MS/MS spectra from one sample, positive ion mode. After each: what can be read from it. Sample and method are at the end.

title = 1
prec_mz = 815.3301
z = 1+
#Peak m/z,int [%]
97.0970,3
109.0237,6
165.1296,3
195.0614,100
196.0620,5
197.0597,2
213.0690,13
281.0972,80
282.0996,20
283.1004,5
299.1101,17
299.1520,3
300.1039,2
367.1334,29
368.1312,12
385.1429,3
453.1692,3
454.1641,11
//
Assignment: Likely CC(O)CC(=O)OC(C)CC(=O)OC(C)CC(=O)OC(C)CC(=O)OC(C)CC(=O)OC(C)CC(=O)OC(C)CC(=O)OC(C)CC(=O)OC(C)CC(=O)O (C36H56O19, [M+Na]+). (p = 0.74). RT 2.1 min.
Chance of each structure for C36H56O19 [M+Na]+: CC(O)CC(=O)OC(C)CC(=O)OC(C)CC(=O)OC(C)CC(=O)OC(C)CC(=O)OC(C)CC(=O)OC(C)CC(=O)OC(C)CC(=O)OC(C)CC(=O)O (74%); something else (26%)

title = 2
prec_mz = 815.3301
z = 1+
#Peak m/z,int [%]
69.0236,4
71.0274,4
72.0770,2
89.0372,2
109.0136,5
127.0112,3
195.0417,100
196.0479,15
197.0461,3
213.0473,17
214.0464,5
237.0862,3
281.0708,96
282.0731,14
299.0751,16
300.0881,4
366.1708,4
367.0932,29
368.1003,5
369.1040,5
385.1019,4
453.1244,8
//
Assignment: Tentatively CC(O)CC(=O)OC(C)CC(=O)OC(C)CC(=O)OC(C)CC(=O)OC(C)CC(=O)OC(C)CC(=O)OC(C)CC(=O)OC(C)CC(=O)OC(C)CC(=O)O (C36H56O19, [M+Na]+). A better scan would help confirm this. (p = 0.70). RT 2.2 min.
Chance of each structure for C36H56O19 [M+Na]+: CC(O)CC(=O)OC(C)CC(=O)OC(C)CC(=O)OC(C)CC(=O)OC(C)CC(=O)OC(C)CC(=O)OC(C)CC(=O)OC(C)CC(=O)OC(C)CC(=O)O (70%); something else (30%)

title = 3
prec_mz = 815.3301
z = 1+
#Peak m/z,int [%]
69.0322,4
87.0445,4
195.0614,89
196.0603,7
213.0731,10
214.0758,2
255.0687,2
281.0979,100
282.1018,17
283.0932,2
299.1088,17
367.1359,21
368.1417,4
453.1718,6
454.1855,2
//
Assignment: Likely CC(O)CC(=O)OC(C)CC(=O)OC(C)CC(=O)OC(C)CC(=O)OC(C)CC(=O)OC(C)CC(=O)OC(C)CC(=O)OC(C)CC(=O)OC(C)CC(=O)O (C36H56O19, [M+Na]+). (p = 0.74). RT 2.2 min.
Chance of each structure for C36H56O19 [M+Na]+: CC(O)CC(=O)OC(C)CC(=O)OC(C)CC(=O)OC(C)CC(=O)OC(C)CC(=O)OC(C)CC(=O)OC(C)CC(=O)OC(C)CC(=O)OC(C)CC(=O)O (74%); something else (26%)

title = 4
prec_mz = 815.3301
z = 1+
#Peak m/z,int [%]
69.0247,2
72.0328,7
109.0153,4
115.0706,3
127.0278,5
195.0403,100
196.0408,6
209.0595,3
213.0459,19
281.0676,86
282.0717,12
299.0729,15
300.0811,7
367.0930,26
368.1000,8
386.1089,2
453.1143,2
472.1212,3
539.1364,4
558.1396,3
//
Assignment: Tentatively CC(O)CC(=O)OC(C)CC(=O)OC(C)CC(=O)OC(C)CC(=O)OC(C)CC(=O)OC(C)CC(=O)OC(C)CC(=O)OC(C)CC(=O)OC(C)CC(=O)O (C36H56O19, [M+Na]+). A better scan would help confirm this. (p = 0.70). RT 2.2 min.
Chance of each structure for C36H56O19 [M+Na]+: CC(O)CC(=O)OC(C)CC(=O)OC(C)CC(=O)OC(C)CC(=O)OC(C)CC(=O)OC(C)CC(=O)OC(C)CC(=O)OC(C)CC(=O)OC(C)CC(=O)O (70%); something else (30%)

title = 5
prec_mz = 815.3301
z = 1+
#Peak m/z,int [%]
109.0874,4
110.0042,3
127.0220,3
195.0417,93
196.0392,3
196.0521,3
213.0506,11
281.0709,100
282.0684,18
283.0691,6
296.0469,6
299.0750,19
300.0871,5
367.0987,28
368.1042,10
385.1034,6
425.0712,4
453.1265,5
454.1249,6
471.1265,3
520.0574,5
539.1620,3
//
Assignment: Best ion formula, uncertain: C36H56NaO19+. A better scan would help confirm this. (p = 0.89). RT 2.2 min.

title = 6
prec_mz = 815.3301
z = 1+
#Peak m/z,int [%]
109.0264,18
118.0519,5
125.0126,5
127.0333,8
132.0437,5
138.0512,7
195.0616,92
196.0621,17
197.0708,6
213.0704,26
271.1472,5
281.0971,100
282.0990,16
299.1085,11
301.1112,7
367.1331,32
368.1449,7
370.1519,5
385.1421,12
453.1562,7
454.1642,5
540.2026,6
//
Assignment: Likely CC(O)CC(=O)OC(C)CC(=O)OC(C)CC(=O)OC(C)CC(=O)OC(C)CC(=O)OC(C)CC(=O)OC(C)CC(=O)OC(C)CC(=O)OC(C)CC(=O)O (C36H56O19, [M+Na]+). (p = 0.72). RT 2.2 min.
Chance of each structure for C36H56O19 [M+Na]+: CC(O)CC(=O)OC(C)CC(=O)OC(C)CC(=O)OC(C)CC(=O)OC(C)CC(=O)OC(C)CC(=O)OC(C)CC(=O)OC(C)CC(=O)OC(C)CC(=O)O (72%); something else (28%)

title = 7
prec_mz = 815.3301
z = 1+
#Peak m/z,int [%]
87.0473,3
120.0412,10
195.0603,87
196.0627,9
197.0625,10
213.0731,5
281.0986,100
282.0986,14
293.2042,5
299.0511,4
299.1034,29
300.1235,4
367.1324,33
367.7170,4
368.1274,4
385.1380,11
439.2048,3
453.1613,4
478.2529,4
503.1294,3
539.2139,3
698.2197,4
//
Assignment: Likely CC(O)CC(=O)OC(C)CC(=O)OC(C)CC(=O)OC(C)CC(=O)OC(C)CC(=O)OC(C)CC(=O)OC(C)CC(=O)OC(C)CC(=O)OC(C)CC(=O)O (C36H56O19, [M+Na]+). (p = 0.73). RT 2.2 min.
Chance of each structure for C36H56O19 [M+Na]+: CC(O)CC(=O)OC(C)CC(=O)OC(C)CC(=O)OC(C)CC(=O)OC(C)CC(=O)OC(C)CC(=O)OC(C)CC(=O)OC(C)CC(=O)OC(C)CC(=O)O (73%); something else (27%)

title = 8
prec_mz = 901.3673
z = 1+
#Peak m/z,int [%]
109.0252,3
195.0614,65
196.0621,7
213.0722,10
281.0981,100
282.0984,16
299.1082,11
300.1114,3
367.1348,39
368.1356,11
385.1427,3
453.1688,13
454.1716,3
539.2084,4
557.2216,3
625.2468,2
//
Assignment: Likely CC(O)CC(=O)OC(C)CC(=O)OC(C)CC(=O)OC(C)CC(=O)OC(C)CC(=O)OC(C)CC(=O)OC(C)CC(=O)OC(C)CC(=O)OC(C)CC(=O)OC(C)CC(=O)O (C40H62O21, [M+Na]+). Class: Carboxylic acids and derivatives. (p = 0.76). RT 2.2 min.
Chance of each structure for C40H62O21 [M+Na]+: CC(O)CC(=O)OC(C)CC(=O)OC(C)CC(=O)OC(C)CC(=O)OC(C)CC(=O)OC(C)CC(=O)OC(C)CC(=O)OC(C)CC(=O)OC(C)CC(=O)OC(C)CC(=O)O (76%); something else (24%)

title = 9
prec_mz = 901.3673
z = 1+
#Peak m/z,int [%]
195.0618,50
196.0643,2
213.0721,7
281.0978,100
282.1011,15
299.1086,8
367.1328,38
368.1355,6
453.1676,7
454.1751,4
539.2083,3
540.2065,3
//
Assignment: Likely CC(O)CC(=O)OC(C)CC(=O)OC(C)CC(=O)OC(C)CC(=O)OC(C)CC(=O)OC(C)CC(=O)OC(C)CC(=O)OC(C)CC(=O)OC(C)CC(=O)OC(C)CC(=O)O (C40H62O21, [M+Na]+). Class: Carboxylic acids and derivatives. (p = 0.76). RT 2.2 min.
Chance of each structure for C40H62O21 [M+Na]+: CC(O)CC(=O)OC(C)CC(=O)OC(C)CC(=O)OC(C)CC(=O)OC(C)CC(=O)OC(C)CC(=O)OC(C)CC(=O)OC(C)CC(=O)OC(C)CC(=O)OC(C)CC(=O)O (76%); something else (24%)

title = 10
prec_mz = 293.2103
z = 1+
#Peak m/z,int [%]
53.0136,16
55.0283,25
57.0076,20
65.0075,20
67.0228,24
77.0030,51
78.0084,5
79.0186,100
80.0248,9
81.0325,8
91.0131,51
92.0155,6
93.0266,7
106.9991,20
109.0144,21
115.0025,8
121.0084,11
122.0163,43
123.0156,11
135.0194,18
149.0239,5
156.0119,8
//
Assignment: The ion is C18H29O3+. A better scan would help confirm this. Some main peaks are unassigned, so the spectrum may be mixed. RT 2.2 min.

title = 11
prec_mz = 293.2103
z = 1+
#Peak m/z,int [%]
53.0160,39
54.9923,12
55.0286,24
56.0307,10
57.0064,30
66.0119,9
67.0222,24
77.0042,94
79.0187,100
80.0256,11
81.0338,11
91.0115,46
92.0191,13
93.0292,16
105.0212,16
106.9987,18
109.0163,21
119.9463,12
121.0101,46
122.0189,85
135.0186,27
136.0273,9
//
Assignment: The ion is C18H29O3+. A better scan would help confirm this. Some main peaks are unassigned, so the spectrum may be mixed. RT 2.2 min.

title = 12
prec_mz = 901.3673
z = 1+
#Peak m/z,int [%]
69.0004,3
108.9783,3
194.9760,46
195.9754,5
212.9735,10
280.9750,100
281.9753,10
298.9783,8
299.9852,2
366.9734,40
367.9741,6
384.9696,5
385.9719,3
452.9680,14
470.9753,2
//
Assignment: Likely CC(O)CC(=O)OC(C)CC(=O)OC(C)CC(=O)OC(C)CC(=O)OC(C)CC(=O)OC(C)CC(=O)OC(C)CC(=O)OC(C)CC(=O)OC(C)CC(=O)OC(C)CC(=O)O (C40H62O21, [M+Na]+). Class: Carboxylic acids and derivatives. A better scan would help confirm this. (p = 0.72). RT 2.2 min.
Chance of each structure for C40H62O21 [M+Na]+: CC(O)CC(=O)OC(C)CC(=O)OC(C)CC(=O)OC(C)CC(=O)OC(C)CC(=O)OC(C)CC(=O)OC(C)CC(=O)OC(C)CC(=O)OC(C)CC(=O)OC(C)CC(=O)O (72%); something else (28%)

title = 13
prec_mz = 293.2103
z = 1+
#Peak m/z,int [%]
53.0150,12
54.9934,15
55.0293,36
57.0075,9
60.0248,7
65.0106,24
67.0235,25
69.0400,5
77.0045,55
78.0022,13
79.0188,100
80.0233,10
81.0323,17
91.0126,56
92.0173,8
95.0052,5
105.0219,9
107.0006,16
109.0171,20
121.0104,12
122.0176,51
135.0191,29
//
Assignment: The ion is C18H29O3+. A better scan would help confirm this. Some main peaks are unassigned, so the spectrum may be mixed. RT 2.2 min.

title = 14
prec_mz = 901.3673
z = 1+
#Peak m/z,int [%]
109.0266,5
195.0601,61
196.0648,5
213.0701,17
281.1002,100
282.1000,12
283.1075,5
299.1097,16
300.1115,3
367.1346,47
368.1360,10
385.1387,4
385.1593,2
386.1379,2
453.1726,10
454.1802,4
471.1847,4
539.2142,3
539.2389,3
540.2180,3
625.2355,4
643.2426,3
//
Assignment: Likely CC(O)CC(=O)OC(C)CC(=O)OC(C)CC(=O)OC(C)CC(=O)OC(C)CC(=O)OC(C)CC(=O)OC(C)CC(=O)OC(C)CC(=O)OC(C)CC(=O)OC(C)CC(=O)O (C40H62O21, [M+Na]+). Class: Carboxylic acids and derivatives. (p = 0.75). RT 2.3 min.
Chance of each structure for C40H62O21 [M+Na]+: CC(O)CC(=O)OC(C)CC(=O)OC(C)CC(=O)OC(C)CC(=O)OC(C)CC(=O)OC(C)CC(=O)OC(C)CC(=O)OC(C)CC(=O)OC(C)CC(=O)OC(C)CC(=O)O (75%); something else (25%)

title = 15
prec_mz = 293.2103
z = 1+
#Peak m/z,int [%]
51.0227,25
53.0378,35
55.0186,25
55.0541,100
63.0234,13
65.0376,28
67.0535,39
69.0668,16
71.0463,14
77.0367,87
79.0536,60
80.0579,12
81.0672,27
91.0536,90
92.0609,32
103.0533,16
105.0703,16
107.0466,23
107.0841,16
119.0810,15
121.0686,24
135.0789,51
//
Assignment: C18H29O3+; most likely C18H28O3 as [M+H]+. No structure assigned. (p = 0.82). RT 2.3 min.

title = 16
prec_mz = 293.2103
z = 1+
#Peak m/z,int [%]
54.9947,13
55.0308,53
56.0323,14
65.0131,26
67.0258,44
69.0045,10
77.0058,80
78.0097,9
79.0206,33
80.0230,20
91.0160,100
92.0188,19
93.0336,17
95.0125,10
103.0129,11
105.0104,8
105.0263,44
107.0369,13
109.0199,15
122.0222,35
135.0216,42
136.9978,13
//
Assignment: The ion is C18H29O3+. A better scan would help confirm this. Some main peaks are unassigned, so the spectrum may be mixed. RT 2.3 min.

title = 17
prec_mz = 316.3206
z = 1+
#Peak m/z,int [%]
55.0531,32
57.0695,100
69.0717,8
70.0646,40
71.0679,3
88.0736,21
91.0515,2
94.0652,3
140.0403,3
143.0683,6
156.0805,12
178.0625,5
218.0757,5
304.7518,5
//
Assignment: [M+H]+ of C19H41NO2; a weak lead is 2-[2-hydroxyethyl(pentadecyl)amino]ethanol, CCCCCCCCCCCCCCCN(CCO)CCO or something close to it. Class: Organonitrogen compounds. (p = 0.53). RT 2.3 min.
Chance of each structure for C19H41NO2 [M+H]+: 2-[2-hydroxyethyl(pentadecyl)amino]ethanol, CCCCCCCCCCCCCCCN(CCO)CCO (53%); something else (47%)

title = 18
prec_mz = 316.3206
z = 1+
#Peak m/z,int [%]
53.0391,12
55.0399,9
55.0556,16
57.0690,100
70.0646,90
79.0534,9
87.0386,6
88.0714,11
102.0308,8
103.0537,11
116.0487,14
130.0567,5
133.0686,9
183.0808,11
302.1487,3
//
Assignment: [M+H]+ of C19H41NO2; a weak lead is 2-[2-hydroxyethyl(pentadecyl)amino]ethanol, CCCCCCCCCCCCCCCN(CCO)CCO or something close to it. Class: Organonitrogen compounds. (p = 0.53). RT 2.3 min.
Chance of each structure for C19H41NO2 [M+H]+: 2-[2-hydroxyethyl(pentadecyl)amino]ethanol, CCCCCCCCCCCCCCCN(CCO)CCO (53%); something else (47%)

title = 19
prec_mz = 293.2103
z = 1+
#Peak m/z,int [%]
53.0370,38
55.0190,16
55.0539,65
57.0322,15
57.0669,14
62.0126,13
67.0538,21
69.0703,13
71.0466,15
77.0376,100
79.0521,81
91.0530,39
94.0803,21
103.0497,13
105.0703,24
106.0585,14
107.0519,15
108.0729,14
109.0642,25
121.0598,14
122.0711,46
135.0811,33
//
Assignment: C18H29O3+; most likely C18H28O3 as [M+H]+. No structure assigned. (p = 0.82). RT 2.3 min.

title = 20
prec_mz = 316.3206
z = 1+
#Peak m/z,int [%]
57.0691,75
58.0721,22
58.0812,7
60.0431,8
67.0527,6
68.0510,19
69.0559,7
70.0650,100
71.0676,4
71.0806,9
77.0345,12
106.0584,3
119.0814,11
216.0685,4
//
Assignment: The ion is C19H42NO2+. A better scan would help confirm this. (p = 0.98). RT 2.3 min.

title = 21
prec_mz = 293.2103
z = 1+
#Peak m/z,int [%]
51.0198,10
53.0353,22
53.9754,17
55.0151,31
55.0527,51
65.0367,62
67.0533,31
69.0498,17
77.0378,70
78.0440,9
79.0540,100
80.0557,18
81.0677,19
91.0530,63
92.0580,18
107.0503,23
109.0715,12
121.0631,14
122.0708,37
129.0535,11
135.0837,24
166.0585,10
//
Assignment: C18H29O3+; most likely C18H28O3 as [M+H]+. No structure assigned. (p = 0.82). RT 2.3 min.

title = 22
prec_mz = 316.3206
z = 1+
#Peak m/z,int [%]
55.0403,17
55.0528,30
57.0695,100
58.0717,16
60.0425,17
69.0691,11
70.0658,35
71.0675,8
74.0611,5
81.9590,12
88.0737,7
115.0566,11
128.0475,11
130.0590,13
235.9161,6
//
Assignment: [M+H]+ of C19H41NO2; a weak lead is 2-[2-hydroxyethyl(pentadecyl)amino]ethanol, CCCCCCCCCCCCCCCN(CCO)CCO or something close to it. Class: Organonitrogen compounds. (p = 0.52). RT 2.3 min.
Chance of each structure for C19H41NO2 [M+H]+: 2-[2-hydroxyethyl(pentadecyl)amino]ethanol, CCCCCCCCCCCCCCCN(CCO)CCO (52%); something else (48%)

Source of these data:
Organism or sample type: Antarctic bacteria
Instrument: Agilent QTOF
Project: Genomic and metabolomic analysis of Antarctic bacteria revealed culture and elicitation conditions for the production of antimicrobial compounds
Tags: Metabolome, Antarctic, Bacteria
